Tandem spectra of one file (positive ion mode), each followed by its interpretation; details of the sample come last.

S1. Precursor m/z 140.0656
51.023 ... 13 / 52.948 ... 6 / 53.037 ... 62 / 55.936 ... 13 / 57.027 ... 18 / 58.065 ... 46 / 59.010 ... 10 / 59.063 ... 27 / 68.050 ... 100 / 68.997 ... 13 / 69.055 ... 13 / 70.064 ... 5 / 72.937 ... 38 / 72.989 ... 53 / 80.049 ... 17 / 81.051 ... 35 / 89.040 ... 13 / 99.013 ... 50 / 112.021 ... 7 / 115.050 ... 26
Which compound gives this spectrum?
No confident match or formula. Elutes at 0.6 min.

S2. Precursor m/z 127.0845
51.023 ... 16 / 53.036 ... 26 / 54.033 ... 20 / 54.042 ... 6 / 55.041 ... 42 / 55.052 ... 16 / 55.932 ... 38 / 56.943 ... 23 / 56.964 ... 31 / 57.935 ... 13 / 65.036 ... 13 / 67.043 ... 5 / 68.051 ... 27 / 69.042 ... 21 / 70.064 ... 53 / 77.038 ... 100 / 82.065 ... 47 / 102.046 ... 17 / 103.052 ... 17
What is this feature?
Fragments with one fitting formula: 70.064 C4H8N+, 55.052 C4H7+, 54.033 C3H4N+. Often a marker: 70.064 (proline immonium); isomers are possible. Elutes at 0.5 min.

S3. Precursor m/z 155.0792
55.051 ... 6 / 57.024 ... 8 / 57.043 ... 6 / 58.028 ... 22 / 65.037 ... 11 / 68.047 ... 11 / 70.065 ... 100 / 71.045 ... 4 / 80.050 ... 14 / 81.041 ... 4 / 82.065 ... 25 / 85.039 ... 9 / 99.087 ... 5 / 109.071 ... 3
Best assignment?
Fragments with one fitting formula: 85.039 C3H5N2O+, 70.065 C4H8N+, 58.028 C2H4NO+. Often a marker: 70.065 (proline immonium); isomers are possible. Elutes at 0.5 min.

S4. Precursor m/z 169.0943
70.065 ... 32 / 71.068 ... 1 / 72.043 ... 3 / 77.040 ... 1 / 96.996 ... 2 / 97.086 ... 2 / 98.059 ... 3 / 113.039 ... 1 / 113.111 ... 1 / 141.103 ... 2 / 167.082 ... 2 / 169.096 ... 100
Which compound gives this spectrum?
[M+H]+ of C8H12N2O2, probably Cyclo(-Ala-Pro), CC1N=C(O)C2CCCN2C1=O. Elutes at 0.6 min.
Assigned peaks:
m/z 70.065 C4H8N+ pyrrolinium (proline/pyrrolidine immonium)
m/z 72.043 C3H6NO+
m/z 98.059 C5H8NO+
m/z 141.103 C7H13N2O+
m/z 169.096 precursor
Chance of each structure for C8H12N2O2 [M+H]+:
Cyclo(-Ala-Pro), CC1N=C(O)C2CCCN2C1=O, p=70%
other, p=30%

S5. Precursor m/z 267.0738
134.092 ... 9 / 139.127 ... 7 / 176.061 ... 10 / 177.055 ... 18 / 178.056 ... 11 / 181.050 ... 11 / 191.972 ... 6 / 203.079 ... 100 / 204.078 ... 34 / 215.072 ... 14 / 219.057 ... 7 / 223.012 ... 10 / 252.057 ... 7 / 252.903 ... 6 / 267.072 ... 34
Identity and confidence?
Ion formula probably C10H16N2NaO3S+. A better scan would help confirm this. Elutes at 0.5 min.
Assigned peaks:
m/z 134.092 C7H13NNa+
m/z 203.079 C9H12N2NaO2+
m/z 219.057 C9H12N2NaOS+
m/z 223.012 C7H8N2NaO3S+
Chance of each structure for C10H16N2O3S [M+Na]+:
Cyclo(L-Pro-OMet), C[S+]([O-])CCC1NC(=O)C2CCCN2C1=O, p=26%
other, p=74%

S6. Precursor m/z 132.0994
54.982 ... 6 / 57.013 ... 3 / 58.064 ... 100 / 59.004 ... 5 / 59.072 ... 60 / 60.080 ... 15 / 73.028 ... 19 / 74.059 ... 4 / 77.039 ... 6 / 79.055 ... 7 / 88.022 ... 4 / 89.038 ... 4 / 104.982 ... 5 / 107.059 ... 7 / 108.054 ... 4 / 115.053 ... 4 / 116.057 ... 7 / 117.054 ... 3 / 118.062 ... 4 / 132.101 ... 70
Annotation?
Fragments with one fitting formula: 73.028 C3H5O2+, 60.080 C3H10N+, 58.064 C3H8N+. Elutes at 0.5 min.

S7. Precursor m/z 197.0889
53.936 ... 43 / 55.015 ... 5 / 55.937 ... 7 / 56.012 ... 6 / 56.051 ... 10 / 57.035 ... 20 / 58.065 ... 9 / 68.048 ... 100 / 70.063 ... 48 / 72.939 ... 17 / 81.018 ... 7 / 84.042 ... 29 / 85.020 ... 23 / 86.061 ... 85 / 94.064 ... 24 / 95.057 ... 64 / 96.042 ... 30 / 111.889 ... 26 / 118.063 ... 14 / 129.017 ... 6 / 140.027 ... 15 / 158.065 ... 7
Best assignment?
Precursor loses C5H7NO3 to 68.048. Fragments with one fitting formula: 86.061 C4H8NO+, 70.063 C4H8N+, 58.065 C3H8N+, 56.012 C2H2NO+. Often a marker: 70.063 (proline immonium); isomers are possible. Elutes at 0.5 min.

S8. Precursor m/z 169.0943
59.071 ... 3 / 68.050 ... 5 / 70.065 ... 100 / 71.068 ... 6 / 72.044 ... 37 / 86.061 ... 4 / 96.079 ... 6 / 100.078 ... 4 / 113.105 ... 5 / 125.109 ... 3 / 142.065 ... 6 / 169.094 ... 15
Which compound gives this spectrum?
[M+H]+ of C8H12N2O2, probably Cyclo(-Ala-Pro), CC1N=C(O)C2CCCN2C1=O. Elutes at 0.6 min.
Assigned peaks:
m/z 68.050 C4H6N+
m/z 70.065 C4H8N+ pyrrolinium (proline/pyrrolidine immonium)
m/z 72.044 C3H6NO+
m/z 86.061 C4H8NO+
m/z 96.079 C6H10N+
Chance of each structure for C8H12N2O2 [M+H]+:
Cyclo(-Ala-Pro), CC1N=C(O)C2CCCN2C1=O, p=71%
other, p=29%

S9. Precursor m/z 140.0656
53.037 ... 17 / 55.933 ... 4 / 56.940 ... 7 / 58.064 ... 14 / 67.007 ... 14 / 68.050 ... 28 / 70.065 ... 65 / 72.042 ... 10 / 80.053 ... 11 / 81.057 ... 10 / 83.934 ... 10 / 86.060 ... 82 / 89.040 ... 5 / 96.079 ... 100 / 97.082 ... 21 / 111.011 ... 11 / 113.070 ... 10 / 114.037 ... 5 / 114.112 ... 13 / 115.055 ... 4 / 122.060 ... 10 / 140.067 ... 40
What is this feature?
Fragments with one fitting formula: 58.064 C3H8N+. Elutes at 0.6 min.

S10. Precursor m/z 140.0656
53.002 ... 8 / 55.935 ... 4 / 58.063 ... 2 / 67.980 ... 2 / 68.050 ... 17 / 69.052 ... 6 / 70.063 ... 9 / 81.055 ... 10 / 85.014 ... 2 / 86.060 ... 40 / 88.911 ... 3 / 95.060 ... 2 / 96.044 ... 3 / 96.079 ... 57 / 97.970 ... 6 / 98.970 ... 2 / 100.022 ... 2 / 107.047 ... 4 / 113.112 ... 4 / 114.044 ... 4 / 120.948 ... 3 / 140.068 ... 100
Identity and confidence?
No annotation. Elutes at 0.6 min.

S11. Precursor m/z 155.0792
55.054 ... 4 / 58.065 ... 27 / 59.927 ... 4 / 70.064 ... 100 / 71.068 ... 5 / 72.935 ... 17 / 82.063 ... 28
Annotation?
[M+H]+ of C7H10N2O2; a weak lead is Cyclo-prolylglycine, O=C1NCC(=O)N2CCCC12 or something close to it. A better scan would help confirm this. Elutes at 0.5 min.
Assigned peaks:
m/z 58.065 C3H8N+
m/z 70.064 C4H8N+
Chance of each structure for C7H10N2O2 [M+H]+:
Cyclo-prolylglycine, O=C1NCC(=O)N2CCCC12, p=52%
3-propylidenepiperazine-2,5-dione, CCC=C1NC(=O)CNC1=O, p=9%
other, p=39%

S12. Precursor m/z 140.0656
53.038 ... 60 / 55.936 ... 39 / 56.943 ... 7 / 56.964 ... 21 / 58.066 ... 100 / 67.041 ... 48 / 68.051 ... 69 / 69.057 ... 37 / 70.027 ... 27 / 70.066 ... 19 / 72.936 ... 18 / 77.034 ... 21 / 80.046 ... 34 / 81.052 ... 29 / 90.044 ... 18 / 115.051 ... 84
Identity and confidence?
No annotation. Elutes at 0.6 min.

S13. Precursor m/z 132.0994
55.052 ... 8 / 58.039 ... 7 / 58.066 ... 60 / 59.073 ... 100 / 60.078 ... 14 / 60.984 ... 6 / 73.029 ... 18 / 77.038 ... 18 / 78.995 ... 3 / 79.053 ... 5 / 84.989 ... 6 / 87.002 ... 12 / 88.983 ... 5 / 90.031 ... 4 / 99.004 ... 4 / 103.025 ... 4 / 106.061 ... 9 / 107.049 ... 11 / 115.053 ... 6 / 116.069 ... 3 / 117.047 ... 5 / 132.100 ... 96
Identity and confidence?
Fragments with one fitting formula: 58.066 C3H8N+. Elutes at 0.6 min.

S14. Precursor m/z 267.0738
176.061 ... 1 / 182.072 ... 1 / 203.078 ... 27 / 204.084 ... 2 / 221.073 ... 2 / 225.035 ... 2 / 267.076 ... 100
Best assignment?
Ion formula probably C10H16N2NaO3S+. Elutes at 0.5 min.
Assigned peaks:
m/z 203.078 C9H12N2NaO2+
m/z 221.073 C9H14N2NaOS+
m/z 267.076 precursor
Chance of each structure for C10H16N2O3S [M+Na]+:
Cyclo(L-Pro-OMet), C[S+]([O-])CCC1NC(=O)C2CCCN2C1=O, p=41%
other, p=59%

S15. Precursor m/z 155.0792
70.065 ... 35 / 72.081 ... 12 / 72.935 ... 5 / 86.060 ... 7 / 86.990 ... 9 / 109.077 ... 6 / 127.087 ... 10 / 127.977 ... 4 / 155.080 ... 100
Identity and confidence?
Ion formula probably C7H11N2O2+. A better scan would help confirm this. Elutes at 0.5 min.
Assigned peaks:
m/z 70.065 C4H8N+
m/z 72.081 C4H10N+
m/z 86.060 C4H8NO+
m/z 109.077 C6H9N2+
m/z 127.087 C6H11N2O+
m/z 155.080 precursor
Chance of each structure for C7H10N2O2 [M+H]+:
Cyclo-prolylglycine, O=C1NCC(=O)N2CCCC12, p=14%
other, p=86%

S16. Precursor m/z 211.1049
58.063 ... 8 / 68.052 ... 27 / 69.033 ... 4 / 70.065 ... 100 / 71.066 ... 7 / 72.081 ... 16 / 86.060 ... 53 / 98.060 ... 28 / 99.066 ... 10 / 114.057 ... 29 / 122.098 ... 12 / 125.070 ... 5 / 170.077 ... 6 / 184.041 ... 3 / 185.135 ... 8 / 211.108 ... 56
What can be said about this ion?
C10H15N2O3+; most likely C10H14N2O3 as [M+H]+. No structure assigned. Likely class: Carboxylic acids and derivatives. A better scan would help confirm this. Elutes at 0.5 min.
Assigned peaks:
m/z 70.065 C4H8N+
m/z 72.081 C4H10N+
m/z 86.060 C4H8NO+
m/z 98.060 C5H8NO+
m/z 125.070 C6H9N2O+
m/z 211.108 precursor
Chance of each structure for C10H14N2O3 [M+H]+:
Cyclic-Pro-hyp, O=C1C2CC(O)CN2C(=O)C2CCCN12, p=38%
other, p=62%

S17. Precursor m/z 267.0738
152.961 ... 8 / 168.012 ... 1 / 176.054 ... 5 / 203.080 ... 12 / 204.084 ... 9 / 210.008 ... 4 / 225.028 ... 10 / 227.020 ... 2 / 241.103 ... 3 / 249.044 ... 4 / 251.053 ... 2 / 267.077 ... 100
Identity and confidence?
Ion formula probably C10H16N2NaO3S+. A better scan would help confirm this. Elutes at 0.6 min.
Assigned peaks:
m/z 152.961 C4H2NaO3S+
m/z 168.012 C7H6NO2S+
m/z 225.028 C7H10N2NaO3S+
m/z 267.077 precursor
Chance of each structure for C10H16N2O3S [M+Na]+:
Cyclo(L-Pro-OMet), C[S+]([O-])CCC1NC(=O)C2CCCN2C1=O, p=26%
other, p=74%

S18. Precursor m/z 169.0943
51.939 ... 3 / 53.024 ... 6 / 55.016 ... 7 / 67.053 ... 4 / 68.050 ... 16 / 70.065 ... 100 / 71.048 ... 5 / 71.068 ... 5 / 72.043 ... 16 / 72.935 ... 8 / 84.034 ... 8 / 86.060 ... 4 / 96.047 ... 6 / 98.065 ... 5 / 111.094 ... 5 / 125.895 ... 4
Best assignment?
[M+H]+ of C8H12N2O2; best candidate, uncertain: Cyclo(-Ala-Pro), CC1N=C(O)C2CCCN2C1=O. Elutes at 0.7 min.
Assigned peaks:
m/z 55.016 C3H3O+
m/z 68.050 C4H6N+
m/z 70.065 C4H8N+
m/z 71.048 C4H7O+
m/z 72.043 C3H6NO+
Chance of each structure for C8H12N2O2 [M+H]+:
Cyclo(-Ala-Pro), CC1N=C(O)C2CCCN2C1=O, p=68%
other, p=32%

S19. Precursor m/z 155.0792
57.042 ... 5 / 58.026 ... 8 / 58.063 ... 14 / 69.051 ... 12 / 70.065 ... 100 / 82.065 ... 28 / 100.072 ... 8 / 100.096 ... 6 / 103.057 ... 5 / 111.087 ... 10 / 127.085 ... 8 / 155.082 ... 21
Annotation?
[M+H]+ of C7H10N2O2; a weak lead is Cyclo-prolylglycine, O=C1NCC(=O)N2CCCC12 or something close to it. Likely class: Carboxylic acids and derivatives. A better scan would help confirm this. Elutes at 0.5 min.
Assigned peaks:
m/z 70.065 C4H8N+
m/z 82.065 C5H8N+
m/z 127.085 C6H11N2O+
m/z 155.082 precursor
Chance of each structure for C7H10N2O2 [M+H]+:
Cyclo-prolylglycine, O=C1NCC(=O)N2CCCC12, p=62%
3-propylidenepiperazine-2,5-dione, CCC=C1NC(=O)CNC1=O, p=11%
other, p=27%

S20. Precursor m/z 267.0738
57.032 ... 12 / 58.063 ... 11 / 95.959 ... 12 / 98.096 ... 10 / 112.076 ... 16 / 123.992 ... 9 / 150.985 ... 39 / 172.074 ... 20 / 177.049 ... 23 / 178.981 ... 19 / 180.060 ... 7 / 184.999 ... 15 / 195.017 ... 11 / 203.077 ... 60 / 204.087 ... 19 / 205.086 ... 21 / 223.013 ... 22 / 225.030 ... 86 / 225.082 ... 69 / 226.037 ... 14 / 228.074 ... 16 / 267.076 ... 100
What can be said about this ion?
Ion formula probably C10H16N2NaO3S+. A better scan would help confirm this. Elutes at 0.6 min.
Assigned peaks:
m/z 57.032 C3H5O+
m/z 98.096 C6H12N+
m/z 112.076 C6H10NO+
m/z 177.049 C9H9N2S+
m/z 195.017 C6H8N2NaO2S+
m/z 203.077 C9H12N2NaO2+
m/z 223.013 C7H8N2NaO3S+
m/z 225.030 C7H10N2NaO3S+
m/z 267.076 precursor
Chance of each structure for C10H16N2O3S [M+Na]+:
Cyclo(L-Pro-OMet), C[S+]([O-])CCC1NC(=O)C2CCCN2C1=O, p=26%
other, p=74%

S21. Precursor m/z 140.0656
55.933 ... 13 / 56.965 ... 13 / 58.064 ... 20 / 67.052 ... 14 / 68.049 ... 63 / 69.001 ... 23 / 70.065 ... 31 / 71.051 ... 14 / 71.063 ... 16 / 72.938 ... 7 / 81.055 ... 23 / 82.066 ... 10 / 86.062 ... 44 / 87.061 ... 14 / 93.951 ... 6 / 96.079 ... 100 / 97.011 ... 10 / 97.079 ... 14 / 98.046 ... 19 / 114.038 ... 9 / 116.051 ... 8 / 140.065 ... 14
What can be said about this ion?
Fragments with one fitting formula: 58.064 C3H8N+. Elutes at 0.6 min.

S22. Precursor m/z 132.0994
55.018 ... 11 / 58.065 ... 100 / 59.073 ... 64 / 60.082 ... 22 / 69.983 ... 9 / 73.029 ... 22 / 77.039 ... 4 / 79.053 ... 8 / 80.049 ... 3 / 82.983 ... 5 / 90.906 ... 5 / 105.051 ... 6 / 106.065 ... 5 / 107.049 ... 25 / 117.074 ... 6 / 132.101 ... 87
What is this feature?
Fragments with one fitting formula: 58.065 C3H8N+. Elutes at 0.7 min.

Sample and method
Organism: Antarctic bacteria
MS platform: Agilent QTOF
Treatment: untreated control
Medium: CGA
Data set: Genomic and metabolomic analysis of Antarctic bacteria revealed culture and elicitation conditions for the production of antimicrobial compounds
Tags: Metabolome, Antarctic, Bacteria
